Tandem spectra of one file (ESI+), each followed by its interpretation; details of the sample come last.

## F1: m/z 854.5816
850.662:3 718.163:3 531.261:4 472.532:3 360.389:3 334.027:3 291.233:6[C19H31O2+] 273.219:5 247.205:13[C17H27O+] 193.122:3 177.112:8[C8H17O4+] 175.096:5[C8H15O4+] 149.096:10[C10H13O+] 147.080:11[C10H11O+] 133.086:100[C6H13O3+] 131.070:13[C6H11O3+] 121.065:7[C8H9O+] 99.048:3
Annotation?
[M+NH4]+ of C43H80O15; a weak lead is CCCCCCCCCc1ccc(OCCOCCOCCOCCOCCOCCOCCOCCOCCOCCOCCOCCOCCOCCO)cc1 or something close to it. RT = 11.1 min.
Candidates for C43H80O15 [M+NH4]+, with the chance of each: CCCCCCCCCc1ccc(OCCOCCOCCOCCOCCOCCOCCOCCOCCOCCOCCOCCOCCOCCO)cc1 0.11; CCC(C)CCC(CC)c1ccc(OCCOCCOCCOCCOCCOCCOCCOCCOCCOCCOCCOCCOCCOCCO)cc1 0.04; CCCCCCC(C)(C)c1ccc(OCCOCCOCCOCCOCCOCCOCCOCCOCCOCCOCCOCCOCCOCCO)cc1 0.03; none of these 0.82

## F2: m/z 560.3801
291.231:41[C19H31O2+] 285.169:16[C15H25O5+] 247.205:24[C17H27O+] 235.118:6[C10H19O6+] 209.117:12[C12H17O3+] 207.122:5[C9H19O5+] 179.107:9[C11H15O2+] 175.096:24[C8H15O4+] 165.091:26[C10H13O2+] 163.096:4[C7H15O4+] 149.096:4 147.080:7[C10H11O+] 147.065:15[C6H11O4+] 135.080:9[C9H11O+] 133.086:19[C6H13O3+] 131.070:35[C6H11O3+] 121.065:19[C8H9O+] 103.039:100[C4H7O3+]
Which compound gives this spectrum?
Likely formula C29H50O9 ([M+NH4]+, ion C29H54NO9+). RT = 9.9 min.
Candidates for C29H50O9 [M+NH4]+, with the chance of each: CCCCCCCCCc1ccc(OCCOCCOCCOCCOCCOCCOCC(=O)O)cc1 0.10; CCC(C)CCC(CC)c1ccc(OCCOCCOCCOCCOCCOCCOCC(=O)O)cc1 0.06; none of these 0.84

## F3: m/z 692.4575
291.231:47[C19H31O2+] 247.205:28[C17H27O+] 235.117:3 209.117:6[C12H17O3+] 207.123:4 191.092:4 184.073:7 177.112:6[C8H17O4+] 175.096:9[C8H15O4+] 165.091:14[C10H13O2+] 163.097:4[C7H15O4+] 149.096:4[C10H13O+] 147.080:8[C10H11O+] 147.065:13[C6H11O4+] 133.086:21[C6H13O3+] 131.070:16[C6H11O3+] 121.065:12[C8H9O+] 103.039:100[C4H7O3+]
What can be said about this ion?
Tentative composition C35H66NO12+. This spectrum alone may not be enough to confirm it. RT = 10.0 min.
Candidates for C35H62O12 [M+NH4]+, with the chance of each: CCCCCCCCCc1ccc(OCCOCCOCCOCCOCCOCCOCCOCCOCCOCC(=O)O)cc1 0.30; CCC(C)CCC(CC)c1ccc(OCCOCCOCCOCCOCCOCCOCCOCCOCCOCC(=O)O)cc1 0.04; none of these 0.66

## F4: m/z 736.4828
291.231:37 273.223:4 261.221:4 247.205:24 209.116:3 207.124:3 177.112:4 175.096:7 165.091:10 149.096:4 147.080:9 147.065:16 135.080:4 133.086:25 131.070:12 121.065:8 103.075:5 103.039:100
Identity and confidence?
Small ions: 147.065 C6H11O4+, 133.086 C6H13O3+, 131.070 C6H11O3+, 121.065 C8H9O+, 103.039 C4H7O3+. RT = 10.0 min

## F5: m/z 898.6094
431.224:2 375.153:5 317.247:3 291.231:5[C19H31O2+] 289.251:3 273.221:6[C19H29O+] 247.204:4 193.121:4 191.106:2 177.112:18[C8H17O4+] 175.096:11[C8H15O4+] 149.096:3 147.080:5[C10H11O+] 133.086:100[C6H13O3+] 131.070:15[C6H11O3+] 121.065:2 117.090:3 113.060:2
Best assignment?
[M+NH4]+ of C45H84O16; a weak lead is CCCCCCCCCc1ccc(OCCOCCOCCOCCOCCOCCOCCOCCOCCOCCOCCOCCOCCOCCOCCO)cc1 or something close to it. RT = 11.0 min.
Candidates for C45H84O16 [M+NH4]+, with the chance of each: CCCCCCCCCc1ccc(OCCOCCOCCOCCOCCOCCOCCOCCOCCOCCOCCOCCOCCOCCOCCO)cc1 0.12; CCCCCC(C)(CC)c1ccc(OCCOCCOCCOCCOCCOCCOCCOCCOCCOCCOCCOCCOCCOCCOCCO)cc1 0.04; none of these 0.84

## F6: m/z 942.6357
291.233:2 273.222:4[C19H29O+] 247.205:3 209.117:2 193.122:3 177.112:20[C8H17O4+] 175.096:10[C8H15O4+] 149.096:4 147.081:5[C10H11O+] 133.086:100[C6H13O3+] 131.070:16[C6H11O3+] 113.059:2
What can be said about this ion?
Likely formula C47H88O17 ([M+NH4]+, ion C47H92NO17+). RT = 10.9 min.
Candidates for C47H88O17 [M+NH4]+, with the chance of each: CCCCCCCCCc1ccc(OCCOCCOCCOCCOCCOCCOCCOCCOCCOCCOCCOCCOCCOCCOCCOCCO)cc1 0.09; CCCCCC(C)(CC)c1ccc(OCCOCCOCCOCCOCCOCCOCCOCCOCCOCCOCCOCCOCCOCCOCCOCCO)cc1 0.05; CCCCCCC(C)(C)c1ccc(OCCOCCOCCOCCOCCOCCOCCOCCOCCOCCOCCOCCOCCOCCOCCOCCO)cc1 0.04; CCCC(C)(CC(C)C)c1ccc(OCCOCCOCCOCCOCCOCCOCCOCCOCCOCCOCCOCCOCCOCCOCCOCCO)cc1 0.03; none of these 0.79

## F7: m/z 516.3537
291.231:20[C19H31O2+] 247.205:29[C17H27O+] 241.143:12[C13H21O4+] 209.117:6[C12H17O3+] 179.106:19[C11H15O2+] 177.091:4[C11H13O2+] 175.096:7[C8H15O4+] 165.091:26[C10H13O2+] 161.096:5[C11H13O+] 149.096:6[C10H13O+] 147.080:10[C10H11O+] 147.065:8[C6H11O4+] 135.080:32[C9H11O+] 133.086:19 131.070:30[C6H11O3+] 121.065:40[C8H9O+] 104.107:4 103.039:100[C4H7O3+]
Identity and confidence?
[M+NH4]+ of C27H46O8; a weak lead is CCCCCCCCCc1ccc(OCCOCCOCCOCCOCCOCC(=O)O)cc1 or something close to it. RT = 9.8 min.
Candidates for C27H46O8 [M+NH4]+, with the chance of each: CCCCCCCCCc1ccc(OCCOCCOCCOCCOCCOCC(=O)O)cc1 0.24; CCC(C)CCC(CC)c1ccc(OCCOCCOCCOCCOCCOCC(=O)O)cc1 0.08; none of these 0.68

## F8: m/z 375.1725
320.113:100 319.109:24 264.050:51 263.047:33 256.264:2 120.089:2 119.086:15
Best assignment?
Losses from the precursor: C4H8 to 319.109. Small ions: 119.086 C9H11+. RT = 10.5 min

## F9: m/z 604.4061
335.258:4[C21H35O3+] 329.195:7[C17H29O6+] 291.231:48[C19H31O2+] 273.222:4[C19H29O+] 247.205:19[C17H27O+] 235.117:8[C10H19O6+] 209.116:10[C12H17O3+] 207.124:4 179.106:4[C11H15O2+] 177.112:8[C8H17O4+] 175.096:24[C8H15O4+] 165.091:17[C10H13O2+] 163.097:5[C7H15O4+] 147.065:16[C6H11O4+] 133.086:23[C6H13O3+] 131.070:25[C6H11O3+] 121.065:11[C8H9O+] 103.039:100[C4H7O3+]
What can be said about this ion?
[M+NH4]+ of C31H54O10; a weak lead is CCCCCCCCCc1ccc(OCCOCCOCCOCCOCCOCCOCCOCC(=O)O)cc1 or something close to it. RT = 8.6 min.
Candidates for C31H54O10 [M+NH4]+, with the chance of each: CCCCCCCCCc1ccc(OCCOCCOCCOCCOCCOCCOCCOCC(=O)O)cc1 0.36; CCC(C)CCC(CC)c1ccc(OCCOCCOCCOCCOCCOCCOCCOCC(=O)O)cc1 0.06; none of these 0.58

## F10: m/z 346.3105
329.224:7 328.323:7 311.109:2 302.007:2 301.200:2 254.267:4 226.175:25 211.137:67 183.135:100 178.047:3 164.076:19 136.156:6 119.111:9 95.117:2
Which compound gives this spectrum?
The ion is C23H40NO+. This scan alone may not settle the call. Some main peaks are unassigned, so the spectrum may be mixed. RT = 9.9 min

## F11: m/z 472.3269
329.159:15[C16H25O7+] 291.231:14[C19H31O2+] 275.237:10[C19H31O+] 265.143:20 247.205:16[C17H27O+] 209.117:21[C12H17O3+] 197.117:85[C11H17O3+] 179.106:27[C11H15O2+] 177.091:37[C11H13O2+] 165.091:41[C10H13O2+] 149.096:17[C10H13O+] 147.065:10[C6H11O4+] 135.080:41[C9H11O+] 133.065:9[C9H9O+] 131.070:19[C6H11O3+] 121.065:47[C8H9O+] 109.065:13[C7H9O+] 103.039:100[C4H7O3+]
Identity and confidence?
[M+NH4]+ of C25H42O7; a weak lead is CCCCCCCCCc1ccc(OCCOCCOCCOCCOCC(=O)O)cc1 or something close to it. RT = 9.7 min.
Candidates for C25H42O7 [M+NH4]+, with the chance of each: CCCCCCCCCc1ccc(OCCOCCOCCOCCOCC(=O)O)cc1 0.21; CCC(C)CCC(CC)c1ccc(OCCOCCOCCOCCOCC(=O)O)cc1 0.09; CCCCCCC(C)(C)c1ccc(OCCOCCOCCOCCOCC(=O)O)cc1 (in silico) 0.05; none of these 0.65

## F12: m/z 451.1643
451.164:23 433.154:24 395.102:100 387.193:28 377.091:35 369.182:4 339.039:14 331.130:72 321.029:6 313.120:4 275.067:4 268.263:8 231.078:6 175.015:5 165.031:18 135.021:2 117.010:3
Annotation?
Losses from the precursor: H2O to 433.154, C4H8 to 395.102. Ranked ion formulas (unconfirmed): C19H33O8P2+ 0.63; C24H29NaO5P+ 0.08. The first would be C19H32O8P2 as [M+H]+. Assuming C19H33O8P2+: peaks explained: 433.154 C19H31O7P2+, 395.102 C15H25O8P2+, 377.091 C15H23O7P2+, 369.182 C19H30O5P+, 339.039 C11H17O8P2+, 321.029 C11H15O7P2+, 313.120 C15H22O5P+, 231.078 C10H16O4P+, 175.015 C6H8O4P+, 165.031 C5H10O4P+. RT = 11.2 min

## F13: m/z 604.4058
291.232:27[C19H31O2+] 261.220:2 247.205:31[C17H27O+] 209.116:3 193.122:3 179.107:4[C11H15O2+] 175.096:9[C8H15O4+] 165.091:15[C10H13O2+] 163.111:4 163.096:2 149.096:6[C10H13O+] 147.080:11[C10H11O+] 147.065:10[C6H11O4+] 135.081:7[C9H11O+] 133.086:15[C6H13O3+] 131.070:18[C6H11O3+] 121.065:20[C8H9O+] 103.039:100[C4H7O3+]
What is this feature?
[M+NH4]+ of C31H54O10; a weak lead is CCCCCCCCCc1ccc(OCCOCCOCCOCCOCCOCCOCCOCC(=O)O)cc1 or something close to it. RT = 9.7 min.
Candidates for C31H54O10 [M+NH4]+, with the chance of each: CCCCCCCCCc1ccc(OCCOCCOCCOCCOCCOCCOCCOCC(=O)O)cc1 0.37; CCC(C)CCC(CC)c1ccc(OCCOCCOCCOCCOCCOCCOCCOCC(=O)O)cc1 0.06; none of these 0.57

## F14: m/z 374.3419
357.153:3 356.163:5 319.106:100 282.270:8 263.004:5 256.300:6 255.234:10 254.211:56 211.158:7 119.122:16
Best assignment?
The ion is C25H44NO+. This scan alone may not settle the call. RT = 10.3 min

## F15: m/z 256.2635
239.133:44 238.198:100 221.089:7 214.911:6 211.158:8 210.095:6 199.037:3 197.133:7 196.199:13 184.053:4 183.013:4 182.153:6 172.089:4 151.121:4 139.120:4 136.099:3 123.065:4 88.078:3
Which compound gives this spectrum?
Tentative composition C16H34NO+. Some main peaks are unassigned, so the spectrum may be mixed. RT = 9.4 min

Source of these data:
Sample origin: Homo sapiens
MS platform: LTQ Orbitrap Velos
Study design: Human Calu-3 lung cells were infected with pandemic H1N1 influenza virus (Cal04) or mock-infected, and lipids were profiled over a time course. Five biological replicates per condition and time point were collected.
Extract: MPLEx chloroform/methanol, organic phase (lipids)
Material: cultured lung cells, lipid extract
Strain: Calu-3
Treatment: pandemic H1N1 influenza virus (Cal04)
Method: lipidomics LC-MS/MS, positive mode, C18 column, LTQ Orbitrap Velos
Time: 0 h
Project: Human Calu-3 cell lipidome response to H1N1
Tags: omics, lipidomics, H7N9
